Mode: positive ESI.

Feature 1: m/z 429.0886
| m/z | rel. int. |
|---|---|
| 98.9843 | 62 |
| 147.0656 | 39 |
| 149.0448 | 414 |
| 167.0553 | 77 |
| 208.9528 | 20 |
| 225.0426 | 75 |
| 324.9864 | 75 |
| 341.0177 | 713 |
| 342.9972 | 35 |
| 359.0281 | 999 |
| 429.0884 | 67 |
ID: Likely siloxane background ion. Estimated probability 0.95. It comes off at 47.7 min.

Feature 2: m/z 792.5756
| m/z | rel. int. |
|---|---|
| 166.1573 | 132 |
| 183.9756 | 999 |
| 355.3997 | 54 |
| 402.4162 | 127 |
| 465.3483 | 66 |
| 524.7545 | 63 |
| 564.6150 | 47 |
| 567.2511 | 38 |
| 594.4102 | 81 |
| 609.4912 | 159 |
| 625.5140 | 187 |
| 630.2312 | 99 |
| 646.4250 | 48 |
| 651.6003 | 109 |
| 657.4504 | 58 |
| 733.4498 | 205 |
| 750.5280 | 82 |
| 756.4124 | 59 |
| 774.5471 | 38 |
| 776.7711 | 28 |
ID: Ion formula probably C42H83NO10P+. A better scan would help confirm this. It comes off at 47.3 min.

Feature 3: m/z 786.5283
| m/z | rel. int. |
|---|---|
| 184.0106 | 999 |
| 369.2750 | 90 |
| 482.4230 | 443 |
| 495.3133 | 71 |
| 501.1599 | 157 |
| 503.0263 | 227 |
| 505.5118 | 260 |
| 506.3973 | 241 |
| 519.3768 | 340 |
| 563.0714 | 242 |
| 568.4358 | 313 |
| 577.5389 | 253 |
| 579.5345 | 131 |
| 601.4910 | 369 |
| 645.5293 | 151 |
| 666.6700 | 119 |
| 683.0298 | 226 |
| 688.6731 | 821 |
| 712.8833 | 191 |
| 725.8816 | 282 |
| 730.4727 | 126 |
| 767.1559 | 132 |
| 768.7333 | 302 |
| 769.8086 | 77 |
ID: Ion formula probably C42H77NO10P+. A better scan would help confirm this. It comes off at 47.5 min.

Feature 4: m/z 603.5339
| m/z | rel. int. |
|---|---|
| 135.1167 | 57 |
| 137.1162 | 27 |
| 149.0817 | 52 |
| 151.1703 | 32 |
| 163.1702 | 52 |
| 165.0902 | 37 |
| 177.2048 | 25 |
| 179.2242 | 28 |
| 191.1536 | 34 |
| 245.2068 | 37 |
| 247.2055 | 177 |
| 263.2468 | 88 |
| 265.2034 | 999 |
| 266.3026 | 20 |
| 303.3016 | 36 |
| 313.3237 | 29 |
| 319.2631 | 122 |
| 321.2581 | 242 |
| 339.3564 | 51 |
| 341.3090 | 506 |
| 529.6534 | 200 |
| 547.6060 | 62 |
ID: Ion formula probably C39H71O4+. It comes off at 48.5 min.

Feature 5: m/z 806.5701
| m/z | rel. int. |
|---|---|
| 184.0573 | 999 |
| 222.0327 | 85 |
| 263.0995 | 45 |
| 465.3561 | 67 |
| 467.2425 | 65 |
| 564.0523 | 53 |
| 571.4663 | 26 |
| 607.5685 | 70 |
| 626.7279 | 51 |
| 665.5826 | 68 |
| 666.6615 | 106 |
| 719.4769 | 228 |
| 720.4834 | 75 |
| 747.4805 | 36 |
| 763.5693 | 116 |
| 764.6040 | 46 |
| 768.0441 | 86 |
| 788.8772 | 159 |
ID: Ion formula probably C46H81NO8P+. A better scan would help confirm this. It comes off at 47.3 min.

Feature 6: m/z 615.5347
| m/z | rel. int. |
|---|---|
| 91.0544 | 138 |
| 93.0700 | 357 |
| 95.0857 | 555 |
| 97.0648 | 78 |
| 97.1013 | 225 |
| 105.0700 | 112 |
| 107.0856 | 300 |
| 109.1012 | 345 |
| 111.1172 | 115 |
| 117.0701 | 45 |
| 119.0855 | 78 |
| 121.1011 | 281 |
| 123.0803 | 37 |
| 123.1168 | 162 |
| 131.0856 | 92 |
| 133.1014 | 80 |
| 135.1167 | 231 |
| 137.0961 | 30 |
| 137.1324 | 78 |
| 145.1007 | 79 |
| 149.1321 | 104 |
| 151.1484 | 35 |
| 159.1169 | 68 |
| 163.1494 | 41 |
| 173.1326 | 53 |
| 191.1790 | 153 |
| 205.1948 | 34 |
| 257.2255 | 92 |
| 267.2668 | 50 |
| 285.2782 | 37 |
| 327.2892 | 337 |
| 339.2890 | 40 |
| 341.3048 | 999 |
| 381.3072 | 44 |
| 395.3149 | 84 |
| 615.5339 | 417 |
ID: Ion formula probably C40H71O4+. Estimated probability 0.87. It comes off at 47.8 min.
Peak formulas, by exact mass: m/z 615.5339 C40H71O4+ precursor | m/z 395.3149 C24H43O4+ | m/z 341.3048 C21H41O3+ | m/z 339.2890 C21H39O3+ | m/z 327.2892 C20H39O3+ | m/z 267.2668 C18H35O+ | m/z 257.2255 C19H29+ | m/z 191.1790 C14H23+ | m/z 173.1326 C13H17+ | m/z 159.1169 C12H15+ | m/z 149.1321 C11H17+ | m/z 145.1007 C11H13+ | m/z 137.1324 C10H17+ | m/z 135.1167 C10H15+ | m/z 133.1014 C10H13+ | m/z 131.0856 C10H11+ | m/z 123.1168 C9H15+ | m/z 121.1011 C9H13+ | m/z 119.0855 C9H11+ | m/z 117.0701 C9H9+ | m/z 111.1172 C8H15+ | m/z 109.1012 C8H13+ | m/z 107.0856 C8H11+ | m/z 105.0700 C8H9+ | m/z 97.1013 C7H13+ | m/z 97.0648 C6H9O+ | m/z 95.0857 C7H11+ | m/z 93.0700 C7H9+ | m/z 91.0544 C7H7+

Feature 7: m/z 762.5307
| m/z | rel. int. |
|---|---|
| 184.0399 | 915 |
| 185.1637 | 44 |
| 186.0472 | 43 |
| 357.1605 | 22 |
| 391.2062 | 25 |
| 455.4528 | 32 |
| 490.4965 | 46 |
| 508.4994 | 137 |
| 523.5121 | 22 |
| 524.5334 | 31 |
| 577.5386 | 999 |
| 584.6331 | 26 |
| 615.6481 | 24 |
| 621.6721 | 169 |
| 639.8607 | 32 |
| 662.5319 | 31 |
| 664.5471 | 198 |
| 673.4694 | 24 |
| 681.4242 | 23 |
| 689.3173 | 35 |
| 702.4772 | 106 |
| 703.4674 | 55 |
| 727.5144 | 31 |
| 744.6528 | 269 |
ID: Ion formula probably C40H77NO10P+. A better scan would help confirm this. It comes off at 47.2 min.

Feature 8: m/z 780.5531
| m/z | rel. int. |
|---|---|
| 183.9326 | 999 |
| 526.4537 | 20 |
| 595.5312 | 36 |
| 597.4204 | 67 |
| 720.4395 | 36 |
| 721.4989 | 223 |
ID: Ion formula probably C42H80NNaO8P+. Much of the strong signal is not assigned to this ion. It comes off at 47.7 min.

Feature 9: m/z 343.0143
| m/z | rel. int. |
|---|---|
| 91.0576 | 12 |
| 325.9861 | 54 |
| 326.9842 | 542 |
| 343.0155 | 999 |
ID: Candidate ion formulas, none certain: C9H12N4NaO5S2+ 0.10. It comes off at 47.8 min.

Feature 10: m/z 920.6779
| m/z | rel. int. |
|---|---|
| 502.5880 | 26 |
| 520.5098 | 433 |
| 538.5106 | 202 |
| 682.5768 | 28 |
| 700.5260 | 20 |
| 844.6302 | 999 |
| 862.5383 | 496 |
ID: C48H94N3O13+; most likely C48H90N2O13 as [M+NH4]+. No structure assigned. A better scan would help confirm this. Estimated probability 0.71. It comes off at 48.0 min.
Peak formulas, by exact mass: m/z 844.6302 C45H86N3O11+ (loss of C3H8O2) | m/z 520.5098 C34H66NO2+

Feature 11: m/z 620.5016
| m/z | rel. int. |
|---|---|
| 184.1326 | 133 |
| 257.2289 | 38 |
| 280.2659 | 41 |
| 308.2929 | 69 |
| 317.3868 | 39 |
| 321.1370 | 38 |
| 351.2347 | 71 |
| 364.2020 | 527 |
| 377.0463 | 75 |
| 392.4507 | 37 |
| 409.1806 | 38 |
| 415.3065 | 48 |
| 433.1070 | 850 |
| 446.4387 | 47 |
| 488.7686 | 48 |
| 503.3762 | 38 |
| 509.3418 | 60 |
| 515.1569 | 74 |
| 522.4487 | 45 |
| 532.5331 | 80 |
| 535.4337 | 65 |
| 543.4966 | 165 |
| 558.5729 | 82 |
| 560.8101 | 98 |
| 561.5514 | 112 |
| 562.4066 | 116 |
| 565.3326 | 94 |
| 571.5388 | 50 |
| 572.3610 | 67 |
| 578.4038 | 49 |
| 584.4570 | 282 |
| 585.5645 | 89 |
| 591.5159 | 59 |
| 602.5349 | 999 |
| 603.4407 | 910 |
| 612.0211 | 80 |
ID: The ion is C34H71NO6P+. A better scan would help confirm this. Much of the strong signal is not assigned to this ion. It comes off at 47.8 min.

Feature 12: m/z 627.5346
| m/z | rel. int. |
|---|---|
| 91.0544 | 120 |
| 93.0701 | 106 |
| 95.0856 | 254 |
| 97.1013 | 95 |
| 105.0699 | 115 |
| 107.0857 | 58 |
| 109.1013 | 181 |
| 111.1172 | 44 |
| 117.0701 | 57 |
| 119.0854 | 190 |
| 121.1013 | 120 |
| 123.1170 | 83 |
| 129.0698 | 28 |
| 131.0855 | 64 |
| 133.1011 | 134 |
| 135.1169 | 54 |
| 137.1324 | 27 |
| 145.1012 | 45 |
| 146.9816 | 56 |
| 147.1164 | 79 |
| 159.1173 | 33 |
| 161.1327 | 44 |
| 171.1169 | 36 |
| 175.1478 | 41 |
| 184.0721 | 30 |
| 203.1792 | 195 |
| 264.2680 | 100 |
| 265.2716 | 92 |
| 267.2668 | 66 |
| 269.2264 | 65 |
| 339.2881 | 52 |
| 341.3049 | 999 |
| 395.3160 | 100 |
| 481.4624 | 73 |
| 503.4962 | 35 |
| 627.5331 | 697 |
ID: Ion formula probably C41H71O4+. It comes off at 48.2 min.
Peak formulas, by exact mass: m/z 627.5331 C41H71O4+ precursor | m/z 481.4624 C31H61O3+ | m/z 395.3160 C24H43O4+ | m/z 341.3049 C21H41O3+ | m/z 339.2881 C21H39O3+ | m/z 269.2264 C20H29+ | m/z 267.2668 C18H35O+ | m/z 203.1792 C15H23+ | m/z 175.1478 C13H19+ | m/z 161.1327 C12H17+ | m/z 147.1164 C11H15+ | m/z 145.1012 C11H13+ | m/z 135.1169 C10H15+ | m/z 133.1011 C10H13+ | m/z 131.0855 C10H11+ | m/z 123.1170 C9H15+ | m/z 121.1013 C9H13+ | m/z 119.0854 C9H11+ | m/z 117.0701 C9H9+ | m/z 111.1172 C8H15+ | m/z 109.1013 C8H13+ | m/z 107.0857 C8H11+ | m/z 105.0699 C8H9+ | m/z 97.1013 C7H13+ | m/z 95.0856 C7H11+ | m/z 93.0701 C7H9+ | m/z 91.0544 C7H7+

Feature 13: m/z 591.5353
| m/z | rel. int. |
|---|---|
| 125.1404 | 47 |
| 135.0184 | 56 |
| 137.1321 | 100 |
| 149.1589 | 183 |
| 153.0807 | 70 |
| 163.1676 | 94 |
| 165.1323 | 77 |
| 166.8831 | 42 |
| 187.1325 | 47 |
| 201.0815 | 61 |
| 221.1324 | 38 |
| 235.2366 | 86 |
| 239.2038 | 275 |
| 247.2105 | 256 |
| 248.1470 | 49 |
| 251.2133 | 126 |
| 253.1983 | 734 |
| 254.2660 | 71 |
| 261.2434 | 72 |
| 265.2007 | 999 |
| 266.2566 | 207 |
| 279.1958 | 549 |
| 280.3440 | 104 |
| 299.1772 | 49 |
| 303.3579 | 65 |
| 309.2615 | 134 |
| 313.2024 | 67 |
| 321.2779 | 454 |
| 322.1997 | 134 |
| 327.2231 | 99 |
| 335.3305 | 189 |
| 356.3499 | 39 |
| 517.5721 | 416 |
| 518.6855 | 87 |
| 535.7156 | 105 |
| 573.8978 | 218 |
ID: The ion is C38H71O4+. A better scan would help confirm this. It comes off at 48.0 min.

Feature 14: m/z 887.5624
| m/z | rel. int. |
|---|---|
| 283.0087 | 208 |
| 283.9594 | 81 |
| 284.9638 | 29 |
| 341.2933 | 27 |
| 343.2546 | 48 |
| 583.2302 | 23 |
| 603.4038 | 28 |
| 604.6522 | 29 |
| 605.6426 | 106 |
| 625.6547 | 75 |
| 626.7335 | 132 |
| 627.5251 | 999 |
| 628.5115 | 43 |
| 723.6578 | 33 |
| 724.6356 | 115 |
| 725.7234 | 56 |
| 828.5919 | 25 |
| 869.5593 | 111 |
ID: Tentatively the lipid PI 38:4 (C47H83O13P, [M+H]+). Estimated probability 0.69. It comes off at 47.5 min.
Peak formulas, by exact mass: m/z 869.5593 C47H82O12P+ (loss of H2O) | m/z 283.0087 C11H7O9+

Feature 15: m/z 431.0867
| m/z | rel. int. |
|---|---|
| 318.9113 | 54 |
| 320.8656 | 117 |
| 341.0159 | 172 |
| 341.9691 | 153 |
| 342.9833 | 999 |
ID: Likely inorganic or metal-containing ion. A better scan would help confirm this. Estimated probability 0.77. It comes off at 47.8 min.

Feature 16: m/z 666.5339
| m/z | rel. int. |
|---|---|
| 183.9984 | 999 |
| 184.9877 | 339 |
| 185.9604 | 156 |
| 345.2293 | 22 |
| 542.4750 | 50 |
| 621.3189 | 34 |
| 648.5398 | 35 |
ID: Ion formula probably C36H75NO7P+. What was isolated is the M+2 isotope of that ion. It comes off at 48.0 min.

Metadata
Sample origin: Homo sapiens
Acquired on: LTQ Orbitrap Velos
Material: cultured lung cells, lipid extract
Treatment: pandemic H1N1 influenza virus (Cal04)
Extract: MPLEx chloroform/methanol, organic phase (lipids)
Time: 12 h
Strain: Calu-3
Method: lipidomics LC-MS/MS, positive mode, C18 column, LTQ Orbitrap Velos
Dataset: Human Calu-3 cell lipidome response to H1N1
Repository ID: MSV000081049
